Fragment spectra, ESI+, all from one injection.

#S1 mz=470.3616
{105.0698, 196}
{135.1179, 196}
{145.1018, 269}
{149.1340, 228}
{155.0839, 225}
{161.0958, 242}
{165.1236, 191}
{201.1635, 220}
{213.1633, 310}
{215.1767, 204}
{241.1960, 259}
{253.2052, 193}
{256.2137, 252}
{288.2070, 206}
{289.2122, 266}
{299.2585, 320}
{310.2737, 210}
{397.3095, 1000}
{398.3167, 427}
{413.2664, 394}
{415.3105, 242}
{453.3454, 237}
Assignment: Small ions: 149.1340 C11H17+, 135.1179 C10H15+. Retention 8.5 min.

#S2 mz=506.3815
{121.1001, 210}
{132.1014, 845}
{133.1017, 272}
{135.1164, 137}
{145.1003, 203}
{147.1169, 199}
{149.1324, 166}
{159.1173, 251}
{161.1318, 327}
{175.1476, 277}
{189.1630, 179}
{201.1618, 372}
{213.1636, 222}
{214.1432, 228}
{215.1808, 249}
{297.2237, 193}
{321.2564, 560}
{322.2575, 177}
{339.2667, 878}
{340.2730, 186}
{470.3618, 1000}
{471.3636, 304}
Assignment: [M+H]+ of C30H51NO5; probably leucinodeoxycholic acid, CC(C)CC(NC(=O)CCC(C)C1CCC2C3CCC4CC(O)CCC4(C)C3CC(O)C12C)C(=O)O or a near isomer. Likely class: Steroids and steroid derivatives. Estimated probability 0.73. Retention 8.6 min.
Structure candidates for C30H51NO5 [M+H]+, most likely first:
leucinodeoxycholic acid, CC(C)CC(NC(=O)CCC(C)C1CCC2C3CCC4CC(O)CCC4(C)C3CC(O)C12C)C(=O)O 0.73
Ile-DCA, CCC(C)C(NC(=O)CCC(C)C1CCC2C3CCC4CC(O)CCC4(C)C3CC(O)C12C)C(=O)O 0.03
none of these 0.24
Peak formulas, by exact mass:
470.3618 = C30H48NO3+ (2 H2O lost)
215.1808 = C16H23+
214.1432 = C11H20NO3+
213.1636 = C16H21+
201.1618 = C15H21+
189.1630 = C14H21+
175.1476 = C13H19+
161.1318 = C12H17+
159.1173 = C12H15+
149.1324 = C11H17+
147.1169 = C11H15+
145.1003 = C11H13+
135.1164 = C10H15+
133.1017 = C10H13+
132.1014 = C6H14NO2+
121.1001 = C9H13+

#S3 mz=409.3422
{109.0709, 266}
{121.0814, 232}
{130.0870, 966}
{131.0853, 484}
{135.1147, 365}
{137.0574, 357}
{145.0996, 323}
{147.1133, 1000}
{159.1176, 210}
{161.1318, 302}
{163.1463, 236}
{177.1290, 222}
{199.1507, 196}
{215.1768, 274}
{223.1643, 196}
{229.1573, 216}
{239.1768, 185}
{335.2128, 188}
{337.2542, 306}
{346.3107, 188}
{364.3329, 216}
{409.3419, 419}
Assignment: Tentatively the lipid FA 18:2 amide of lysine (C24H44N2O3, [M+H]+). A better scan would help confirm this. Estimated probability 0.54. Retention 8.6 min.
Peak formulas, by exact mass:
409.3419 = C24H45N2O3+ (precursor)
346.3107 = C23H40NO+ (CH5NO2 lost)
239.1768 = C13H23N2O2+
177.1290 = C12H17O+
163.1463 = C12H19+
161.1318 = C12H17+
159.1176 = C12H15+
147.1133 = C6H15N2O2+
145.0996 = C11H13+
135.1147 = C10H15+
131.0853 = C10H11+
130.0870 = C6H12NO2+

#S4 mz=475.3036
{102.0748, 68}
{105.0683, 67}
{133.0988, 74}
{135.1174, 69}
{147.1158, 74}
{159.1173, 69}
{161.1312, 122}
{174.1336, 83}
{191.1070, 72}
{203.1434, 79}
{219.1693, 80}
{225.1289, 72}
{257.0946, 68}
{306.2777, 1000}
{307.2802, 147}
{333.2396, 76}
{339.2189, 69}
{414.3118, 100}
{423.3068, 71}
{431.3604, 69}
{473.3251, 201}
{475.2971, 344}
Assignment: Best ion formula, uncertain: C28H43O6+. A better scan would help confirm this. Retention 8.6 min.

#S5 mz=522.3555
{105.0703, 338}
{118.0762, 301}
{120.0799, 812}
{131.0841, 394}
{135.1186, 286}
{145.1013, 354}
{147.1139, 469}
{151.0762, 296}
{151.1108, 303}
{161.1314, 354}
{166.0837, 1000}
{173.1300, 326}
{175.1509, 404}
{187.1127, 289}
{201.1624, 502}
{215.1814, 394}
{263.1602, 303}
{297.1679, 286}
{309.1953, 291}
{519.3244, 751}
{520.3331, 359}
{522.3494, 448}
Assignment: Ion C33H48NO4+, likely [M+H]+ of C33H47NO4; structure open. A better scan would help confirm this. Estimated probability 0.71. Retention 8.6 min.
Structure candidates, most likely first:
CC(CCC(=O)NC(Cc1ccccc1)C(=O)O)C1CCC2C3CC=C4CC(O)CCC4(C)C3CCC12C as [M+H]+ 0.27
Phenylalanine conjugated chenodeoxycholic acid, CC(CCC(=O)NC(Cc1ccccc1)C(=O)O)C1CCC2C3C(O)CC4CC(O)CCC4(C)C3CCC12C as [M+H-H2O]+ 0.08
Phe-DCA, CC(CCC(=O)NC(Cc1ccccc1)C(=O)O)C1CCC2C3CCC4CC(O)CCC4(C)C3CC(O)C12C as [M+H-H2O]+ 0.03
none of these 0.62
Peak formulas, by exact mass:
215.1814 = C16H23+
201.1624 = C15H21+
187.1127 = C13H15O+
161.1314 = C12H17+
151.1108 = C10H15O+
151.0762 = C9H11O2+
145.1013 = C11H13+
131.0841 = C10H11+
120.0799 = C8H10N+
105.0703 = C8H9+

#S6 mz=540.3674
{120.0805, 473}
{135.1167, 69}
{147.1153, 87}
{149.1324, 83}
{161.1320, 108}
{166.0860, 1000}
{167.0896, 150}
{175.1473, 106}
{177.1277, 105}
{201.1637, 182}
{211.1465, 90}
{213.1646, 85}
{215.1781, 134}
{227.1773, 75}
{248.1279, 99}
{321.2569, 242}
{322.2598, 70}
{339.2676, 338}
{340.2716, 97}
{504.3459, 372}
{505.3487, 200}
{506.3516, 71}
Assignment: Tentatively Phe-DCA, CC(CCC(=O)NC(Cc1ccccc1)C(=O)O)C1CCC2C3CCC4CC(O)CCC4(C)C3CC(O)C12C (C33H49NO5, [M+H]+). Likely class: Steroids and steroid derivatives. Estimated probability 0.64. Retention 8.7 min.
Structure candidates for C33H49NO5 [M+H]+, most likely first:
Phe-DCA, CC(CCC(=O)NC(Cc1ccccc1)C(=O)O)C1CCC2C3CCC4CC(O)CCC4(C)C3CC(O)C12C 0.64
Phenylalanine conjugated chenodeoxycholic acid, CC(CCC(=O)NC(Cc1ccccc1)C(=O)O)C1CCC2C3C(O)CC4CC(O)CCC4(C)C3CCC12C 0.04
none of these 0.32
Peak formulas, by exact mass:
504.3459 = C33H46NO3+ (2 H2O lost)
339.2676 = C24H35O+
321.2569 = C24H33+
248.1279 = C14H18NO3+
227.1773 = C17H23+
215.1781 = C16H23+
213.1646 = C16H21+
211.1465 = C16H19+
201.1637 = C15H21+
177.1277 = C12H17O+
175.1473 = C13H19+
166.0860 = C9H12NO2+
161.1320 = C12H17+
149.1324 = C11H17+
147.1153 = C11H15+
135.1167 = C10H15+
120.0805 = C8H10N+

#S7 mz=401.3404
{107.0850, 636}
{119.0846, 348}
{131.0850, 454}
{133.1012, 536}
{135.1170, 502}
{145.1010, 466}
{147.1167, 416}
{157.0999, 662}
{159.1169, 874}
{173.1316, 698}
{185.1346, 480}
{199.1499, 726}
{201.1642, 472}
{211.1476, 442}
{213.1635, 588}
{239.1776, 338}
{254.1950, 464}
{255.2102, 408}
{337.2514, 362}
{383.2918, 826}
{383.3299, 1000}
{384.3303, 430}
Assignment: The ion is C27H45O2+. Likely class: Steroids and steroid derivatives. A better scan would help confirm this. Estimated probability 0.98. Retention 8.7 min.
Structure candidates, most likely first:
7alpha,25-dihydroxycholesterol, CC(CCCC(C)(C)O)C1CCC2C3C(O)C=C4CC(O)CCC4(C)C3CCC12C as [M+H-H2O]+ 0.17
5beta-cholestane-3alpha,7alpha,12alpha,26-tetrol, CC(CO)CCCC(C)C1CCC2C3C(O)CC4CC(O)CCC4(C)C3CC(O)C12C as [M+H-2H2O]+ 0.08
cholest-5-ene-3beta,7alpha,26-triol, CC(CO)CCCC(C)C1CCC2C3C(O)C=C4CC(O)CCC4(C)C3CCC12C as [M+H-H2O]+ 0.05
16alpha,27-dihydroxycholesterol, CC(CO)CCCC(C)C1C(O)CC2C3CC=C4CC(O)CCC4(C)C3CCC21C as [M+H-H2O]+ 0.05
CC(CO)CCCC(C)C1CC(O)C2C3CC=C4CC(O)CCC4(C)C3CCC12C as [M+H-H2O]+ 0.03
none of these 0.62
Peak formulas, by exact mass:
383.3299 = C27H43O+ (H2O lost)
255.2102 = C19H27+
213.1635 = C16H21+
211.1476 = C16H19+
201.1642 = C15H21+
199.1499 = C15H19+
173.1316 = C13H17+
159.1169 = C12H15+
157.0999 = C12H13+
147.1167 = C11H15+
145.1010 = C11H13+
135.1170 = C10H15+
133.1012 = C10H13+
131.0850 = C10H11+
119.0846 = C9H11+
107.0850 = C8H11+

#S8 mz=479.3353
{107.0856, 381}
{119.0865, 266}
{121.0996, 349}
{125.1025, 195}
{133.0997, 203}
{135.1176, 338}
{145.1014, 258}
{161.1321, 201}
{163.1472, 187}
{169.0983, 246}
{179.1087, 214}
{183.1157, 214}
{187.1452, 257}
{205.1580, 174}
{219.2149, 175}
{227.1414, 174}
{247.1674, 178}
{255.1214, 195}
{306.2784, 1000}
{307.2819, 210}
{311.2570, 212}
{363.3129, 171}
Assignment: Small ions: 145.1014 C11H13+, 135.1176 C10H15+. Retention 8.7 min.

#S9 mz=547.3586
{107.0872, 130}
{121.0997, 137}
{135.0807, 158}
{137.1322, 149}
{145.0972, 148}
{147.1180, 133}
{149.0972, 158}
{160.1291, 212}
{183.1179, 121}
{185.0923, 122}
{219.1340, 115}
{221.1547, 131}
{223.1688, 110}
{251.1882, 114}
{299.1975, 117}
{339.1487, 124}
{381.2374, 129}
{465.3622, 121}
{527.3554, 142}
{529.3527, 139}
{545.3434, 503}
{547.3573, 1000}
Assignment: Mass differences fit HF to 527.3554. Small ions: 107.0872 C8H11+. Retention 8.8 min.

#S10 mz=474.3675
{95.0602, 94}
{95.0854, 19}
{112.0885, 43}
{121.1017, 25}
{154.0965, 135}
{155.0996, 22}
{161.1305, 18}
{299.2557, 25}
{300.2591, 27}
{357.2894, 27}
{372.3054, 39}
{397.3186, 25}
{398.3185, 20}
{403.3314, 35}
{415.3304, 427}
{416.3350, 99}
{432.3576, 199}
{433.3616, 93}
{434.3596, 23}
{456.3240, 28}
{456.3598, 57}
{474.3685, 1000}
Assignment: Best ion formula, uncertain: C28H48N3O3+. Estimated probability 0.66. Retention 8.8 min.
Peak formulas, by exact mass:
474.3685 = C28H48N3O3+ (precursor)
456.3598 = C28H46N3O2+ (H2O lost)
432.3576 = C26H46N3O2+ (C2H2O lost)
415.3304 = C26H43N2O2+ (C2H5NO lost)
403.3314 = C25H43N2O2+ (C3H5NO lost)
398.3185 = C25H40N3O+ (C3H8O2 lost)
397.3186 = C26H41N2O+ (C2H7NO2 lost)
357.2894 = C23H37N2O+
299.2557 = C18H35O3+
161.1305 = C12H17+
154.0965 = C7H12N3O+
121.1017 = C9H13+
95.0854 = C7H11+
95.0602 = C5H7N2+

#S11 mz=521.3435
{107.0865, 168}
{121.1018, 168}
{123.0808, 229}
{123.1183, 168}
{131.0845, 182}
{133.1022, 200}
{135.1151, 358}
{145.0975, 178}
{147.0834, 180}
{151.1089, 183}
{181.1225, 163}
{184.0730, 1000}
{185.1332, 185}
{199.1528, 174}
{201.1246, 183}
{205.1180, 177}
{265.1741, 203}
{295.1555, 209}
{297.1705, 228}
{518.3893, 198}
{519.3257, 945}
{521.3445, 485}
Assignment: Small ions: 123.1183 C9H15+, 121.1018 C9H13+, 107.0865 C8H11+. Retention 8.9 min.

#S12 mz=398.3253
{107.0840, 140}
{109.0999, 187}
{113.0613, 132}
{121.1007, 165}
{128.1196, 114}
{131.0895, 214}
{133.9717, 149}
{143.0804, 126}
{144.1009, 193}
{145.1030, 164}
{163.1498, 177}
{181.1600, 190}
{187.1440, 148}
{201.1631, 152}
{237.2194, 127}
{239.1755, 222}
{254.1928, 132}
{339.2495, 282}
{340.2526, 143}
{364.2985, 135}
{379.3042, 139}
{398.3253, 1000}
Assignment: Best ion formula, uncertain: C23H44NO4+. A better scan would help confirm this. Retention 8.9 min.

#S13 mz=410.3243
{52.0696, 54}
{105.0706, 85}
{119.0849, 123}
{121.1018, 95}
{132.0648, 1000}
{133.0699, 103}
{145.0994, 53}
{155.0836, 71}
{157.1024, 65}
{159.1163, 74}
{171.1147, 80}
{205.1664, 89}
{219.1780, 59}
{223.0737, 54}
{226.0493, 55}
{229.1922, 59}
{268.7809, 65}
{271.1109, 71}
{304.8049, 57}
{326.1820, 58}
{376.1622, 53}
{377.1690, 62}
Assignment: Best ion formula, uncertain: C24H44NO4+. A better scan would help confirm this. Estimated probability 0.87. Retention 8.9 min.
Structure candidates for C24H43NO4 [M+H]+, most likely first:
2-[[(Z)-nonadec-10-enoyl]amino]-5-oxopentanoic acid, CCCCCCCCC=CCCCCCCCCC(=O)NC(CCC=O)C(=O)O 0.19
none of these 0.81
Peak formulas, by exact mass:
171.1147 = C13H15+
159.1163 = C12H15+
157.1024 = C12H13+
155.0836 = C12H11+
145.0994 = C11H13+
132.0648 = C5H10NO3+
121.1018 = C9H13+
119.0849 = C9H11+
105.0706 = C8H9+

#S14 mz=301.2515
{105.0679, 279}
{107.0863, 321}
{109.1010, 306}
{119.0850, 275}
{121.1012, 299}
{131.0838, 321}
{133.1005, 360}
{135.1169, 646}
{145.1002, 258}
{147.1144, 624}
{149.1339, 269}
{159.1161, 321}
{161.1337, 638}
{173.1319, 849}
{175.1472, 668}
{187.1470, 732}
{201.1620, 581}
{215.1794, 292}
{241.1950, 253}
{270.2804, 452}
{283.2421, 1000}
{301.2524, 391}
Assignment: Best ion formula, uncertain: C21H33O+. Estimated probability 0.86. Retention 8.9 min.
Structure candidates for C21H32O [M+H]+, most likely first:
5alpha-Pregn-2-en-20-one, CC(=O)C1CCC2C3CCC4CC=CCC4(C)C3CCC12C 0.16
CC1CCC2(C)C(=CCC3C2CCC2(C)C(C)C(=O)CC32)C1 0.09
C=CC1(C)CC=C2C(CCC3C(C)(C(C)=O)CCCC23C)C1 0.06
none of these 0.69
Peak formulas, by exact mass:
301.2524 = C21H33O+ (precursor)
283.2421 = C21H31+ (H2O lost)
241.1950 = C18H25+ (C3H8O lost)
215.1794 = C16H23+ (C5H10O lost)
201.1620 = C15H21+
187.1470 = C14H19+
175.1472 = C13H19+
173.1319 = C13H17+
161.1337 = C12H17+
159.1161 = C12H15+
149.1339 = C11H17+
145.1002 = C11H13+
135.1169 = C10H15+
133.1005 = C10H13+
131.0838 = C10H11+
121.1012 = C9H13+
119.0850 = C9H11+
109.1010 = C8H13+
107.0863 = C8H11+
105.0679 = C8H9+

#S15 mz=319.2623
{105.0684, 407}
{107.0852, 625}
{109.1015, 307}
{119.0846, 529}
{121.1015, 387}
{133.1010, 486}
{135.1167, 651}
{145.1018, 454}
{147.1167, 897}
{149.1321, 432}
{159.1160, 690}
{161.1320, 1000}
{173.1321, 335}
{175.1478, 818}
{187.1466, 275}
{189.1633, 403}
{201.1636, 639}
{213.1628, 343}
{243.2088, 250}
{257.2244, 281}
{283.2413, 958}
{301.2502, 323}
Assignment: [M+H]+ of C21H34O2; a weak lead is 3alpha-hydroxy-5alpha-pregnan-20-one, CC(=O)C1CCC2C3CCC4CC(O)CCC4(C)C3CCC12C or something close to it. Likely class: Steroids and steroid derivatives. Estimated probability 0.51. Retention 9.0 min.
Structure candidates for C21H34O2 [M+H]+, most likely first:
3alpha-hydroxy-5alpha-pregnan-20-one, CC(=O)C1CCC2C3CCC4CC(O)CCC4(C)C3CCC12C 0.32
CC(=O)C1CCC2C3CCC4CC(C)(O)CCC4C3CCC12C 0.06
CC(=O)C1CCC2C3CCC4(C)CC(O)CCC4C3CCC12C 0.04
CC=C1CCC2C3CCC4CC(O)CCC4(C)C3C(O)CC12C 0.03
none of these 0.55
Peak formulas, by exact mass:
301.2502 = C21H33O+ (H2O lost)
283.2413 = C21H31+ (2 H2O lost)
257.2244 = C19H29+ (C2H6O2 lost)
243.2088 = C18H27+ (C3H8O2 lost)
201.1636 = C15H21+
189.1633 = C14H21+
187.1466 = C14H19+
175.1478 = C13H19+
173.1321 = C13H17+
161.1320 = C12H17+
159.1160 = C12H15+
149.1321 = C11H17+
147.1167 = C11H15+
145.1018 = C11H13+
135.1167 = C10H15+
133.1010 = C10H13+
121.1015 = C9H13+
119.0846 = C9H11+
109.1015 = C8H13+
107.0852 = C8H11+
105.0684 = C8H9+

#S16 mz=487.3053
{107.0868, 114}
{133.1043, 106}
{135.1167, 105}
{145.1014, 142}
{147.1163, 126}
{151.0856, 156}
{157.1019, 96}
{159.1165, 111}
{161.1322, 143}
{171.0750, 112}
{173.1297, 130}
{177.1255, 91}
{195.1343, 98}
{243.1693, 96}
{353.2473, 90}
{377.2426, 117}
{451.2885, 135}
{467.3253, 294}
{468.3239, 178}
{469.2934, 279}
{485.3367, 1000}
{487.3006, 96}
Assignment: Best ion formula, uncertain: C29H43O6+. Some main peaks are unassigned, so the spectrum may be mixed. Retention 9.0 min.

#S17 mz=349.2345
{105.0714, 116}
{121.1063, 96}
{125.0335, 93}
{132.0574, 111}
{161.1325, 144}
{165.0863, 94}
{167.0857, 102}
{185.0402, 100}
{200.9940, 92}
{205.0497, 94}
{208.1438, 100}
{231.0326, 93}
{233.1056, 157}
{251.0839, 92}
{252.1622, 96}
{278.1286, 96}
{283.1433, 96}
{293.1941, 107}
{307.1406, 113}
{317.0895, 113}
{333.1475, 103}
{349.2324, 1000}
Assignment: Best ion formula, uncertain: C21H33O4+. A better scan would help confirm this. Retention 9.1 min.

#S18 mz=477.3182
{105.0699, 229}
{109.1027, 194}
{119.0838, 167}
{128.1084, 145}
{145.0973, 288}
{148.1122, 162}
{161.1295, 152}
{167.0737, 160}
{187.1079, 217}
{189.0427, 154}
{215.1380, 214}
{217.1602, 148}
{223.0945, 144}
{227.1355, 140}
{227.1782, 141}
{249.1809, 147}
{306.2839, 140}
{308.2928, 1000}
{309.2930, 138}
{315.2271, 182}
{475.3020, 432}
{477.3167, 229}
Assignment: Small ions: 128.1084 C7H14NO+, 109.1027 C8H13+. Retention 9.2 min.

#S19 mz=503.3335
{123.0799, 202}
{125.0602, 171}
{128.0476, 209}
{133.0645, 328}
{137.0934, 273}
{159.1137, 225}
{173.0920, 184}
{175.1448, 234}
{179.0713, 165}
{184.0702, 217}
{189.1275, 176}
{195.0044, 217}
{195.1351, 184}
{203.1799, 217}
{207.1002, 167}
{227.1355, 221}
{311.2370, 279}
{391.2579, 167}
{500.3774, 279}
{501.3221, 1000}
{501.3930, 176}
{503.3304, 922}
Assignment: Best ion formula, uncertain: C28H48NaO6+. A better scan would help confirm this. Estimated probability 0.75. Retention 9.2 min.
Peak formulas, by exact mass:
503.3304 = C28H48NaO6+ (precursor)
311.2370 = C20H32NaO+
203.1799 = C15H23+
195.1351 = C10H20NaO2+
189.1275 = C13H17O+
179.0713 = C10H11O3+
173.0920 = C10H14NaO+
137.0934 = C7H14NaO+
133.0645 = C9H9O+
125.0602 = C7H9O2+
123.0799 = C8H11O+

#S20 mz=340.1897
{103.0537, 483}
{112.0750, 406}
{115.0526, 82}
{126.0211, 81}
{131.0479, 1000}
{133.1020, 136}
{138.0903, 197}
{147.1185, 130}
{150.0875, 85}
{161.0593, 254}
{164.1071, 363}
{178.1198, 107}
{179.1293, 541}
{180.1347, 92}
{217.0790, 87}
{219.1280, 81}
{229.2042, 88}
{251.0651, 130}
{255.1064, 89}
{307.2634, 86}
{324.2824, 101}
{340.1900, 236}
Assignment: Best ion formula, uncertain: C21H26NO3+. A better scan would help confirm this. Estimated probability 0.85. Retention 9.2 min.
Peak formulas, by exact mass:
340.1900 = C21H26NO3+ (precursor)
164.1071 = C10H14NO+
161.0593 = C10H9O2+
147.1185 = C11H15+
138.0903 = C8H12NO+
133.1020 = C10H13+
131.0479 = C9H7O+
115.0526 = C9H7+
112.0750 = C6H10NO+
103.0537 = C8H7+

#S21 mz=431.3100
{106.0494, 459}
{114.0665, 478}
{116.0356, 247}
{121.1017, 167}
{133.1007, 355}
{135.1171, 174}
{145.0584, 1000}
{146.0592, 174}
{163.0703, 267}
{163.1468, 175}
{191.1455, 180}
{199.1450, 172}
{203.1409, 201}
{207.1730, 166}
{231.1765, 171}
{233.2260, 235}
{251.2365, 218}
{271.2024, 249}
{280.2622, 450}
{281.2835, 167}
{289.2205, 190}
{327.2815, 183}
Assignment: The ion is C22H43N2O6+. Likely class: Carboxylic acids and derivatives. A better scan would help confirm this. Estimated probability 0.92. Retention 9.2 min.
Peak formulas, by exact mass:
281.2835 = C19H37O+
280.2622 = C18H34NO+
251.2365 = C17H31O+
233.2260 = C17H29+
231.1765 = C16H23O+
207.1730 = C14H23O+
199.1450 = C10H19N2O2+
163.1468 = C12H19+
163.0703 = C5H11N2O4+
135.1171 = C10H15+
133.1007 = C10H13+
121.1017 = C9H13+
116.0356 = C4H6NO3+
106.0494 = C3H8NO3+

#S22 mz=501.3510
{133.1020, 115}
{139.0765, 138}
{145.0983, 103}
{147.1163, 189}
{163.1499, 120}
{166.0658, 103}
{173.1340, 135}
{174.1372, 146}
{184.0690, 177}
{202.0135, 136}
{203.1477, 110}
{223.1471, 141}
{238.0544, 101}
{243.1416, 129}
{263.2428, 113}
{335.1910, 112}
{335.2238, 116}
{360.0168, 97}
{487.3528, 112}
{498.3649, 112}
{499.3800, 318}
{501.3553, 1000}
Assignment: No confident match or formula. Retention 9.3 min.

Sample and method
Organisms in the study include: Homo sapiens, Rattus norvegicus
Acquired on: maXis
Preparation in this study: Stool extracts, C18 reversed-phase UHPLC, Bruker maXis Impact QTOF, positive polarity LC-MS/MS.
Material: stool
Method: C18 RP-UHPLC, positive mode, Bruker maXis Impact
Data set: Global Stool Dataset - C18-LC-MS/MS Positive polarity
